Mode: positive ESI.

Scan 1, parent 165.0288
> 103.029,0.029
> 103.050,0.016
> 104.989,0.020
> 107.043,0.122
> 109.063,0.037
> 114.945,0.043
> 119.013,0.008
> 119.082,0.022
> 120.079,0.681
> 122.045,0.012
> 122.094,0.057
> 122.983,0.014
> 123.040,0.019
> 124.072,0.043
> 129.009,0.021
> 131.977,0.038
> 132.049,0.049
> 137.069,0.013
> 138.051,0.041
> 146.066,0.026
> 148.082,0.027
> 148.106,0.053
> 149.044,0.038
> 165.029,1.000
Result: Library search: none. No confident formula. RT = 207 s Energy setting: 11.

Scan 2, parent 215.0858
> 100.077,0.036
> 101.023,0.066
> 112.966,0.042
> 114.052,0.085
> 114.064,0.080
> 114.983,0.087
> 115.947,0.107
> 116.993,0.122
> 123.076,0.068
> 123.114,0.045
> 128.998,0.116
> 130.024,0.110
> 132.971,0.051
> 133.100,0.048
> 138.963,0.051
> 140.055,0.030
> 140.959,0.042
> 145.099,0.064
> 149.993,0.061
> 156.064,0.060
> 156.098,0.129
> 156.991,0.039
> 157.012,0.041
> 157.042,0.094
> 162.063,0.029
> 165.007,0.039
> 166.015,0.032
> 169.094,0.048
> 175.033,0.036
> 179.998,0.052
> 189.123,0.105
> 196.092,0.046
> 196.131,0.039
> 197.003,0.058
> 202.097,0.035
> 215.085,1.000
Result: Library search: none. No confident formula. Neutral losses: C2H5NO2 to 140.055. Fragments with one fitting formula: 114.064 C4H8N3O+. RT = 225 s Energy setting: 15.

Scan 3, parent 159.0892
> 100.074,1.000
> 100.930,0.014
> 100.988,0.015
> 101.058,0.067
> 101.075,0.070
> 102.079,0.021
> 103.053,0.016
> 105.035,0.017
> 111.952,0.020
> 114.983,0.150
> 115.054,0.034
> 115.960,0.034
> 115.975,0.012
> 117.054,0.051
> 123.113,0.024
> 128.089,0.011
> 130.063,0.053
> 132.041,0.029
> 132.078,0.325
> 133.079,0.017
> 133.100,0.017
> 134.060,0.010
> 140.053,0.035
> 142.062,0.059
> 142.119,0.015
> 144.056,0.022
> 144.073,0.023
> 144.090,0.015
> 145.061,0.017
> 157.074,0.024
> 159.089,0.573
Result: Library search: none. No confident formula. Neutral losses: HCN to 132.078. Fragments with one fitting formula: 130.063 C9H8N+, 117.054 C5H9O3+. RT = 233 s Energy setting: 10.

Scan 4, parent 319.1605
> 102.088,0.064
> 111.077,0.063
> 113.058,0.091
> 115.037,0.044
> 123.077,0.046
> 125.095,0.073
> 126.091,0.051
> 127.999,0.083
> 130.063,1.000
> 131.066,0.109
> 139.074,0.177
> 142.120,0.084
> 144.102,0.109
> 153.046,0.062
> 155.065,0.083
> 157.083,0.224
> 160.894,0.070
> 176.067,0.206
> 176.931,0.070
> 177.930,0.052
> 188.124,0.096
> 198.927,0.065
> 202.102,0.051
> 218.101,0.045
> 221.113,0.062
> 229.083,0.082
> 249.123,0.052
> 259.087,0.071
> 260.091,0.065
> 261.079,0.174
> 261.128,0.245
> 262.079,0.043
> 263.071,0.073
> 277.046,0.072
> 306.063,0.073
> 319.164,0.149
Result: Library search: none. No confident formula. Fragments with one fitting formula: 144.102 C7H14NO2+, 126.091 C7H12NO+, 125.095 C8H13O+. RT = 241 s Energy setting: 23.

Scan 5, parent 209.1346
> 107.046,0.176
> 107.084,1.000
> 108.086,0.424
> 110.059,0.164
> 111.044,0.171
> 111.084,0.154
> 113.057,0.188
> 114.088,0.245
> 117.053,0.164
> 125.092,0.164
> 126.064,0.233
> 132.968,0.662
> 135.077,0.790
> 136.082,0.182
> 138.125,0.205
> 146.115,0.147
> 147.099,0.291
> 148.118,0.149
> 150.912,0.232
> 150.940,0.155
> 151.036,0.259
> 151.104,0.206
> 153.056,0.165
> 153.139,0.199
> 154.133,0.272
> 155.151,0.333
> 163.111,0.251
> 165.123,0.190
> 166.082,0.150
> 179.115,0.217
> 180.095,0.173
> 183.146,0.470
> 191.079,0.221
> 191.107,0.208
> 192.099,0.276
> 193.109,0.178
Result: Tentative composition C12H18NO2+. The selected precursor is its M+1 isotope peak. RT = 252 s Energy setting: 14.

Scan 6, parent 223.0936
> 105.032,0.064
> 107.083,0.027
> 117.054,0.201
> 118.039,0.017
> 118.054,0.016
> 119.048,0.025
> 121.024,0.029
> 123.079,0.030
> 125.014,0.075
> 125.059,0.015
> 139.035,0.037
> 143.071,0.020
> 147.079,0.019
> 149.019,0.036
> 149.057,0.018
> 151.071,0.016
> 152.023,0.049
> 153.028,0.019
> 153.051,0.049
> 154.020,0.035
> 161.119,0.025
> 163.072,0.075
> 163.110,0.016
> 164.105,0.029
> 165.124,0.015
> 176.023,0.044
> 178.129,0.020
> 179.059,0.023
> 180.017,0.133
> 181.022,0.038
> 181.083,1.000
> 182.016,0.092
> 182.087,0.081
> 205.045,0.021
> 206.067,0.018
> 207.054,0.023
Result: Tentative composition C12H15O4+. This spectrum alone may not be enough to confirm it. Much of the strong signal is not assigned to this ion. The spectrum may be mixed. RT = 267 s Energy setting: 15.

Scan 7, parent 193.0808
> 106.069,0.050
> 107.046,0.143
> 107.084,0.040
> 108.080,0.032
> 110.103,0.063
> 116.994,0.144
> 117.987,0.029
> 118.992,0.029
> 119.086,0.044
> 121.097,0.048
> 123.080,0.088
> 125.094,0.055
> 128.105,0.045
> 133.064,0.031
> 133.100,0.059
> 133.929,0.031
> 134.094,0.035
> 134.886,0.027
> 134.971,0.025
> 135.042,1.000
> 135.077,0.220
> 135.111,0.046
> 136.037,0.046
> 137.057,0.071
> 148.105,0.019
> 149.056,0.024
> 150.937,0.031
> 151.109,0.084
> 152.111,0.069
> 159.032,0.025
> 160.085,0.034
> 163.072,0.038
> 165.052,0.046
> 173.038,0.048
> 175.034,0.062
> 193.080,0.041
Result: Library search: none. No confident formula. Fragments with one fitting formula: 123.080 C8H11O+. RT = 268 s Energy setting: 13.

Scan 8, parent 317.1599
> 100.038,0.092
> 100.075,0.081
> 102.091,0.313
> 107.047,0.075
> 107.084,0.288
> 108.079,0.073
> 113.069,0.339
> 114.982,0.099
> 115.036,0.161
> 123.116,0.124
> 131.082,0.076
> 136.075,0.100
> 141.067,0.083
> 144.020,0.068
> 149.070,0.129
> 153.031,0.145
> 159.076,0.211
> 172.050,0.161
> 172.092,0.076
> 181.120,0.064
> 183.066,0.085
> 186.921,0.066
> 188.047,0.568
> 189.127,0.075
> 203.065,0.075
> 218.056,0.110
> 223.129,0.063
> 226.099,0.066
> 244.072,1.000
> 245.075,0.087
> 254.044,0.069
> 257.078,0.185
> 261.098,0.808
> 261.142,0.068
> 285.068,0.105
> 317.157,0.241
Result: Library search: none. No confident formula. Neutral losses: C4H8 to 261.098. Fragments with one fitting formula: 136.075 C8H10NO+, 123.116 C9H15+, 113.069 C5H9N2O+, 108.079 C7H10N+, 107.084 C8H11+, 102.091 C5H12NO+, 100.075 C5H10NO+, 100.038 C4H6NO2+. RT = 279 s Energy setting: 23.

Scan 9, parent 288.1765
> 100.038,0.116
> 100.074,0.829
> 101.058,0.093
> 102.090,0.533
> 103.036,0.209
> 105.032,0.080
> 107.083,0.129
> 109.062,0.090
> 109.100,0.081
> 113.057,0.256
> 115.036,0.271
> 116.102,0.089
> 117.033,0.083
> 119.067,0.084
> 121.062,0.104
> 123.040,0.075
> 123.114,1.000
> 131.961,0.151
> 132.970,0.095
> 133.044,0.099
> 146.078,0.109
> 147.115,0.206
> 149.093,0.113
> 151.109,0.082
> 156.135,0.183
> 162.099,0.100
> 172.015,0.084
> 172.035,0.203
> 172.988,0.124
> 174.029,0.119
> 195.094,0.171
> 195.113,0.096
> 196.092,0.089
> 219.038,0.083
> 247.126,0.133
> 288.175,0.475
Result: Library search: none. No confident formula. Neutral losses: C5H8O4 to 156.135. Fragments with one fitting formula: 147.115 C11H15+, 109.100 C8H13+. RT = 290 s Energy setting: 21.

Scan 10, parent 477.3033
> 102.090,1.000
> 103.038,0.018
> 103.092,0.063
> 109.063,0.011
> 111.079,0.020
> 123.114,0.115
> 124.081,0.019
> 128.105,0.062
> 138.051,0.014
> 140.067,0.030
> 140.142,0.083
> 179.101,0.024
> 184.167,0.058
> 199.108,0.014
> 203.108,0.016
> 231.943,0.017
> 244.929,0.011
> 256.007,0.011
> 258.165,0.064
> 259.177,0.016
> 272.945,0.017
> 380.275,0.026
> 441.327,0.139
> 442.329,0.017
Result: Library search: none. No confident formula. Neutral losses: HCl to 441.327. Fragments with one fitting formula: 140.142 C9H18N+. RT = 312 s Energy setting: 36.

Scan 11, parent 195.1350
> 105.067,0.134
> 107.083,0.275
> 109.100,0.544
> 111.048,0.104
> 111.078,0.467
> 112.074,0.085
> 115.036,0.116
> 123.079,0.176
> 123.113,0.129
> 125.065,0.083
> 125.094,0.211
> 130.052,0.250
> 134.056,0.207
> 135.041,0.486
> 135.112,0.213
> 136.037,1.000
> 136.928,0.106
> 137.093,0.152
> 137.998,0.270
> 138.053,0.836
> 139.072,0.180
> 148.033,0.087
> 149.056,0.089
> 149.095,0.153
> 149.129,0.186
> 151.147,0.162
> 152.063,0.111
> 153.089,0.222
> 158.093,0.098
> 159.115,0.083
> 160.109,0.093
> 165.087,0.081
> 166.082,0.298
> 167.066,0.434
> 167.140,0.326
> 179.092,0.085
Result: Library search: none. No confident formula. Neutral losses: CO to 167.140, C3H6 to 153.089, CH2O2 to 149.129, C4H8 to 139.072. Fragments with one fitting formula: 109.100 C8H13+. RT = 312 s Energy setting: 13.

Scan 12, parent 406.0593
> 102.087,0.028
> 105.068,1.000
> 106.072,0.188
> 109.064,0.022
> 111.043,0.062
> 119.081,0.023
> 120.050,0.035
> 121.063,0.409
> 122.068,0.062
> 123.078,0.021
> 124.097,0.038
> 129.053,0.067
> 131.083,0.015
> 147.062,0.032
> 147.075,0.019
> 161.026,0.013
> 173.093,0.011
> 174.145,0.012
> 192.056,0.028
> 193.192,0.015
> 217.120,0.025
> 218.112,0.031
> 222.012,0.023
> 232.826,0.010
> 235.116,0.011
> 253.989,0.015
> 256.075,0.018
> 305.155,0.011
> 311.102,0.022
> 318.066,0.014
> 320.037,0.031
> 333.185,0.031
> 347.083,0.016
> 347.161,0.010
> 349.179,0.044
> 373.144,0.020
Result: Likely Pantoprazole, COc1ccnc(CS(=O)c2nc3cc(OC(F)F)ccc3[nH]2)c1OC (C16H15F2N3O4S, [M+Na]+). Likely class: Benzimidazoles. This ion alone may not settle the call. Confidence 0.83. RT = 321 s Energy setting: 30.
Peak formulas, by exact mass: 129.053 C6H9O3+

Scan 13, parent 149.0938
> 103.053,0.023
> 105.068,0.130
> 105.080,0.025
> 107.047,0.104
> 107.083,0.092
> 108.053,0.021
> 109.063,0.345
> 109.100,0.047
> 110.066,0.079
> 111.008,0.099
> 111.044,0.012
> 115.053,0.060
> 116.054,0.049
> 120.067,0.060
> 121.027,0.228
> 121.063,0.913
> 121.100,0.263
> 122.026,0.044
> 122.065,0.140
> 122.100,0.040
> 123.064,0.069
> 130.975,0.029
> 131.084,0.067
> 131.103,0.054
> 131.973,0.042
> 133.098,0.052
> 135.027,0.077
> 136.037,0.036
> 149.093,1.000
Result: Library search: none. No confident formula. Neutral losses: CO to 121.100, C2H4 to 121.063, C2H2O to 107.083, C3H6 to 107.047. Fragments with one fitting formula: 131.084 C10H11+, 121.100 C9H13+, 109.100 C8H13+. RT = 328 s Energy setting: 9.

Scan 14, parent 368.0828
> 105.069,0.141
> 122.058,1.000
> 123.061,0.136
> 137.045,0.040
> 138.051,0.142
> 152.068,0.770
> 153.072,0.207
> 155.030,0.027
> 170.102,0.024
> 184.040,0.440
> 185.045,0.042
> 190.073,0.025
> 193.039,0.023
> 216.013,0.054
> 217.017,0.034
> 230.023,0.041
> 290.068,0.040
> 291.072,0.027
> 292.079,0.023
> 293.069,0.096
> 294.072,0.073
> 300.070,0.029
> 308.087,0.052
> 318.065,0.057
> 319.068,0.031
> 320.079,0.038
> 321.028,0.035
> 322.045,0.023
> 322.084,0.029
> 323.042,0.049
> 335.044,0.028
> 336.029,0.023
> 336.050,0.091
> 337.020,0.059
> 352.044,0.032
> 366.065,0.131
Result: Composition C16H16F2N3O3S+; not identified further. RT = 341 s Energy setting: 27.

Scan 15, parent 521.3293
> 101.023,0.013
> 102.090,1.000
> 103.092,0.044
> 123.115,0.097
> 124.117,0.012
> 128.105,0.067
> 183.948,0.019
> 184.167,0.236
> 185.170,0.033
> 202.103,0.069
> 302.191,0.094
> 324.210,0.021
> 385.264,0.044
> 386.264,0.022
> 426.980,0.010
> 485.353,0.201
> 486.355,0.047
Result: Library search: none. No confident formula. Neutral losses: HCl to 485.353. Fragments with one fitting formula: 123.115 C9H15+. RT = 348 s Energy setting: 39.

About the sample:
Organism or sample type: Homo sapiens
MS platform: Agilent 6550 QTOF
Material: follicular fluid
Method: RPLC positive mode
Sample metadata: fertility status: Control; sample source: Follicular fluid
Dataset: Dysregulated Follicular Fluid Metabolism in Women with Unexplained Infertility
